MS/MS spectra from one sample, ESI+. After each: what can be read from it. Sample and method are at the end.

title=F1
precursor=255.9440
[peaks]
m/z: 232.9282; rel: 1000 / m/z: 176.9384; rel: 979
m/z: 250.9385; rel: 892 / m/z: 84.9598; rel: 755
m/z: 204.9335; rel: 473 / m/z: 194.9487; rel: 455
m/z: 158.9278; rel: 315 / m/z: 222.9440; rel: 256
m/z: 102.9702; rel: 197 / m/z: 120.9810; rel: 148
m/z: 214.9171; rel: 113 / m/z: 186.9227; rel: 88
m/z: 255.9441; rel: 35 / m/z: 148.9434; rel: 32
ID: Reads as inorganic or metal-containing ion. RT 15.7 min.

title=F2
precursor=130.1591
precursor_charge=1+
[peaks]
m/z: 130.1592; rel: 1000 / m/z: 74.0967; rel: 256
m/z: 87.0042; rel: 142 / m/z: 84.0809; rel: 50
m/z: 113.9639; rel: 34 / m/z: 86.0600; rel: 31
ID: Ion formula C8H20N+; adduct and structure open. RT 14.9 min.

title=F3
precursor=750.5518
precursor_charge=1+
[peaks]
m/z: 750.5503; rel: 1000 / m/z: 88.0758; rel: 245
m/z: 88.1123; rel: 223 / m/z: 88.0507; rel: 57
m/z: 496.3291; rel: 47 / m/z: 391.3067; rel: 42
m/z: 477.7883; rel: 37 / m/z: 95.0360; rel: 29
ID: Likely the lipid HexCer 35:2;O3 (C41H77NO9, [M+Na]+). Another ion of the same compound would help confirm this. RT 14.5 min.
Fragment ions: m/z 750.5503 C41H77NNaO9+ (precursor) | m/z 496.3291 C27H46NO7+ | m/z 391.3067 C21H43O6+ | m/z 95.0360 C5H5NO+• | m/z 88.1123 C5H14N+ | m/z 88.0758 C4H10NO+

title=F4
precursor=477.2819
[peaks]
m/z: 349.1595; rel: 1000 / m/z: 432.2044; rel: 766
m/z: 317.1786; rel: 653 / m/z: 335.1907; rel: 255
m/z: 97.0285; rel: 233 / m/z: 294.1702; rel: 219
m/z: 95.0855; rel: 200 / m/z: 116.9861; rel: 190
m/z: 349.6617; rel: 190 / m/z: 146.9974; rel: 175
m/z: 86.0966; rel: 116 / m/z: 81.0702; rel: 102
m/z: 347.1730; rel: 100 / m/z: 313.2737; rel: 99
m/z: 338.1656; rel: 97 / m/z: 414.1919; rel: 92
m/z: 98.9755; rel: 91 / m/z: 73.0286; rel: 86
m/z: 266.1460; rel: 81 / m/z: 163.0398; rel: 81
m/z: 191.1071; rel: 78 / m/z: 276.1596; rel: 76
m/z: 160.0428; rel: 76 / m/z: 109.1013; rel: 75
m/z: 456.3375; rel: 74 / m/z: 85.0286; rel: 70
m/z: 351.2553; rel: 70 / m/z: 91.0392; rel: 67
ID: Fragments with one fitting formula: 109.1013 C8H13+, 97.0285 C5H5O2+, 95.0855 C7H11+, 91.0392 C3H7O3+, 86.0966 C5H12N+, 85.0286 C4H5O2+, 81.0702 C6H9+, 73.0286 C3H5O2+. RT 15.5 min.

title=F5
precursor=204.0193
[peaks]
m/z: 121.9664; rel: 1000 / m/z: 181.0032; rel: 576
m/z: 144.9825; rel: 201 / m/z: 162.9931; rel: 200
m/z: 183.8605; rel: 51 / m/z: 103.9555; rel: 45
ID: Reads as metal adduct ion. RT 15.4 min.

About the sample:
Mass spectrometer: Q Exactive
Preparation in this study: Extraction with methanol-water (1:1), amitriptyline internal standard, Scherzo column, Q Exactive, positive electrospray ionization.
Run type: pooled QC
Method: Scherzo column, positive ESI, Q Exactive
Dataset: Tomato Endophyte Positive Mode
